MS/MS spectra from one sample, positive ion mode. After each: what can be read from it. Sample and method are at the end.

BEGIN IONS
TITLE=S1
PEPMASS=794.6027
86.103 201
125.005 129
184.078 999 C12H10NO+
185.081 54
END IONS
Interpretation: Ion C46H85NO7P+, likely [M+H]+ of C46H84NO7P; structure open. Likely class: Glycerophospholipids. A better scan would help confirm this. Estimated probability 0.81. Elutes at 6.0 min.

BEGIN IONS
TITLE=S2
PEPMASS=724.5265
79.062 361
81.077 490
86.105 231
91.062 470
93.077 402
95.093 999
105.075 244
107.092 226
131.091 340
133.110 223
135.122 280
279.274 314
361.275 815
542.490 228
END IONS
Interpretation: Best ion formula, uncertain: C41H75NO7P+. Elutes at 5.4 min.

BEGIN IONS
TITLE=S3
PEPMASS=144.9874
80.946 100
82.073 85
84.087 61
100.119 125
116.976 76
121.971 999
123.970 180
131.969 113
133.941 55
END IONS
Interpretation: Likely inorganic or metal-containing ion. Estimated probability 0.80. Elutes at 4.7 min.

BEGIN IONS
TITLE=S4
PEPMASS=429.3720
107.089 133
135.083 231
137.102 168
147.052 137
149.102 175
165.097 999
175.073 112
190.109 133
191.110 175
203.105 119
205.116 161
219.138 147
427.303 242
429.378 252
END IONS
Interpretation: The ion is C29H49O2+. Some main peaks are unassigned, so the spectrum may be mixed. Elutes at 5.0 min.

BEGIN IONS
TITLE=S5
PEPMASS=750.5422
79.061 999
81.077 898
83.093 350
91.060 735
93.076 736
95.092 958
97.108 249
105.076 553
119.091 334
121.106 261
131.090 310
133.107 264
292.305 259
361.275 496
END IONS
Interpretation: Best ion formula, uncertain: C43H77NO7P+. This spectrum alone may not be enough to confirm it. Elutes at 5.2 min.

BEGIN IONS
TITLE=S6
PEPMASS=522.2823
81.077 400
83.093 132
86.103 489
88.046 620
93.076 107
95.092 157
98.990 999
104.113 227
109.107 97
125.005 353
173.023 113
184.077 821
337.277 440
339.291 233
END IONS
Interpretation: Best ion formula, uncertain: C24H45NO9P+. Some main peaks are unassigned, so the spectrum may be mixed. Elutes at 4.5 min.

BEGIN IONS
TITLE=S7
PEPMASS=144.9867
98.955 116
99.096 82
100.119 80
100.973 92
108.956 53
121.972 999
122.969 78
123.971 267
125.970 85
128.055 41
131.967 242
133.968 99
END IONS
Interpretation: Likely inorganic or metal-containing ion. Estimated probability 0.80. Elutes at 5.3 min.

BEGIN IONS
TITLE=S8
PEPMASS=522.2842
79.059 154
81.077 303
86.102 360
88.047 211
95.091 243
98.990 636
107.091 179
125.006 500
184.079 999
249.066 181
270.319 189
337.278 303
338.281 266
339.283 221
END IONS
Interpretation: Best ion formula, uncertain: C24H45NO9P+. A better scan would help confirm this. Elutes at 4.9 min.

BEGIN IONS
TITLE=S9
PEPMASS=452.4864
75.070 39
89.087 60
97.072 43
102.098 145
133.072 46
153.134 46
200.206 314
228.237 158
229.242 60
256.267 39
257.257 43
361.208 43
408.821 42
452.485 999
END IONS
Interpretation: Best ion formula, uncertain: C30H62NO+. A better scan would help confirm this. Elutes at 5.6 min.

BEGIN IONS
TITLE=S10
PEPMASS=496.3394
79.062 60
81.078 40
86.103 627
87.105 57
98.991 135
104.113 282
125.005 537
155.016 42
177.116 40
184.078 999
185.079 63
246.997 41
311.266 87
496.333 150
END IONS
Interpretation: The ion is C24H51NO7P+. A better scan would help confirm this. Some main peaks are unassigned, so the spectrum may be mixed. Elutes at 4.2 min.

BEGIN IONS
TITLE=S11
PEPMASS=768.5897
86.104 284
125.006 227
184.077 999 C12H10NO+
185.078 71
END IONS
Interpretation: Probably PC O-36:4, C44H82NO7P, as [M+H]+. Estimated probability 0.78. Elutes at 5.7 min.

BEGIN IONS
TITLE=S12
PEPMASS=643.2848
79.060 223
80.065 129
81.077 213
95.091 180
98.991 153
104.112 133
120.971 155
184.078 185
283.020 679 C6H13NaO9P+
343.198 258 C14H31O9+
365.304 350
461.200 163
463.222 477 C23H37NaO6P+
643.283 999 precursor
END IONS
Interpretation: Tentatively the lipid LPI 20:4 (C29H49O12P, [M+Na]+). This ion alone may not settle the call. Estimated probability 0.68. Elutes at 4.2 min.

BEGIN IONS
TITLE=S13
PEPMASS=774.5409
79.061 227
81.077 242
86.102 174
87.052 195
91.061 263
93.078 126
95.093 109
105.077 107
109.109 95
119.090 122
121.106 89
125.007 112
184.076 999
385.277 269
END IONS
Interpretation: Best ion formula, uncertain: C45H77NO7P+. Elutes at 4.9 min.

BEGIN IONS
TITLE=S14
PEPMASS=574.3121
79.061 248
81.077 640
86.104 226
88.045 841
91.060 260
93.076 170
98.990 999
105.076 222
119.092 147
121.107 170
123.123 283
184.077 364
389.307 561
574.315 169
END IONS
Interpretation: Best ion formula, uncertain: C28H49NO9P+. Elutes at 4.4 min.

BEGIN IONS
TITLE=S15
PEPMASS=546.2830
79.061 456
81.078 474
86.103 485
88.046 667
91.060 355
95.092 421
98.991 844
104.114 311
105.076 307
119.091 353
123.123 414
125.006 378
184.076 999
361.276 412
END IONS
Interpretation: Best ion formula, uncertain: C24H46NNaO9P+. This ion alone may not settle the call. Some main peaks are unassigned, so the spectrum may be mixed. Elutes at 4.3 min.

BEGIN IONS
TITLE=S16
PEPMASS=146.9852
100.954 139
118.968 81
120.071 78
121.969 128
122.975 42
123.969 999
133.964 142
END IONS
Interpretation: Likely inorganic or metal-containing ion. Estimated probability 0.80. Elutes at 6.1 min.

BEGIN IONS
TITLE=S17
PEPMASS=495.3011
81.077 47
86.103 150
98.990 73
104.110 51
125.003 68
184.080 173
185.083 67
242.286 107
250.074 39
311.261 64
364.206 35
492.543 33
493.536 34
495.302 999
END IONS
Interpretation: The ion is C29H45NaO3P+. This ion alone may not settle the call. Elutes at 4.7 min.

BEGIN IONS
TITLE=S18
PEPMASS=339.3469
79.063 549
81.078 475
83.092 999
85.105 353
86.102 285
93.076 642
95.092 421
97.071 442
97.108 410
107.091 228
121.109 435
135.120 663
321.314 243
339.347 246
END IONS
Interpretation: No confident formula. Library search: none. Elutes at 4.6 min.

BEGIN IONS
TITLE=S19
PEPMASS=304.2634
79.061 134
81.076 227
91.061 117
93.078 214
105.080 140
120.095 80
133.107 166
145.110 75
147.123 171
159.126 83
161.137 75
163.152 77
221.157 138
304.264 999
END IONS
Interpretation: Best ion formula, uncertain: C20H34NO+. Some main peaks are unassigned, so the spectrum may be mixed. Elutes at 4.1 min.

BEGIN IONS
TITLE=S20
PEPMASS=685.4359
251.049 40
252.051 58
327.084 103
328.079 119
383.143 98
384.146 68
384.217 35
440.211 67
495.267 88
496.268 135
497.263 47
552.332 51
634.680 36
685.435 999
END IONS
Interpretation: The ion is C42H63NaO4P+. This ion alone may not settle the call. Elutes at 5.9 min.

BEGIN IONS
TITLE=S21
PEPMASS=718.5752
86.103 198
125.005 182
184.077 999 C12H10NO+
185.081 57
END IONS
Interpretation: Ion C40H81NO7P+, likely [M+H]+ of C40H80NO7P; structure open. Likely class: Glycerophospholipids. A better scan would help confirm this. Estimated probability 0.85. Elutes at 6.1 min.

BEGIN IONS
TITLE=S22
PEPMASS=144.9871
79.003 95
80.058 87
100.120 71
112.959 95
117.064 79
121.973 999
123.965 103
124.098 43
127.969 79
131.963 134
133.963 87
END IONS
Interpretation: Likely inorganic or metal-containing ion. A better scan would help confirm this. Estimated probability 0.67. Elutes at 4.2 min.

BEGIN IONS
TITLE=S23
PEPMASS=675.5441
86.104 241
125.004 229
184.077 999 C12H10NO+
185.082 78
END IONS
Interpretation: Probably SM 32:1;O2, C37H75N2O6P, as [M+H]+. Estimated probability 0.87. Elutes at 4.5 min.

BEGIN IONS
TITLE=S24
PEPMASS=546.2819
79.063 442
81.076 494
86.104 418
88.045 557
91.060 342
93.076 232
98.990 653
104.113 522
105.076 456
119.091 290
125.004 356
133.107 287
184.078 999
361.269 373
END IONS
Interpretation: Tentatively the lipid LPS 20:4 (C26H44NO9P, [M+H]+). Elutes at 4.8 min.

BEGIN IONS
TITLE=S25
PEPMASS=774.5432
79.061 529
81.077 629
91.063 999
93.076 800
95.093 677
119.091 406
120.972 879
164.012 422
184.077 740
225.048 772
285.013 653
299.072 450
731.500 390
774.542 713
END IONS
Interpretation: Best ion formula, uncertain: C45H77NO7P+. Elutes at 5.5 min.

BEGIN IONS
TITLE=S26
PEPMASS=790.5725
86.104 162
124.092 90
125.004 117
184.077 999 C12H10NO+
731.502 54 C43H72O7P+
END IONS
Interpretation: Probably PC O-38:7, C46H80NO7P, as [M+H]+. Estimated probability 0.77. Elutes at 6.0 min.

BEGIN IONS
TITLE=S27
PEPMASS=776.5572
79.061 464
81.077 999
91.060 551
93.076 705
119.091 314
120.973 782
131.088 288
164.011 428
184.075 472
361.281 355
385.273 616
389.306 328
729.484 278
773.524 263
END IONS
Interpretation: The ion is C45H79NO7P+. Elutes at 5.2 min.

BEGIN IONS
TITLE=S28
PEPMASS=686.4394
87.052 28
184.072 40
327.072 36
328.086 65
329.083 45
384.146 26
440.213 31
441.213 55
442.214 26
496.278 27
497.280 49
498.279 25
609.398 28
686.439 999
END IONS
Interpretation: Best ion formula, uncertain: C36H65NO9P+. A better scan would help confirm this. Elutes at 6.1 min.

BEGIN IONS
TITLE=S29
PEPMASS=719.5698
86.103 234
125.005 216
184.077 999 C12H10NO+
185.080 79
END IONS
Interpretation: Best ion formula, uncertain: C39H80N2O7P+. A better scan would help confirm this. Estimated probability 0.70. Elutes at 4.7 min.

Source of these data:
Source: Mus musculus
Instrument: impact
Study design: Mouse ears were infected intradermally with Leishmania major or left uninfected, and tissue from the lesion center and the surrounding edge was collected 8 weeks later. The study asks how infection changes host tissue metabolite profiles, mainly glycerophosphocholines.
Treatment: Leishmania major infection
Extract: aqueous (50% methanol)
Time: 8 weeks post-infection
Material: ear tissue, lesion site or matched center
Dataset: Leishmania major ear infection Apr 2017
Keywords: cutaneous leishmaniasis, ear
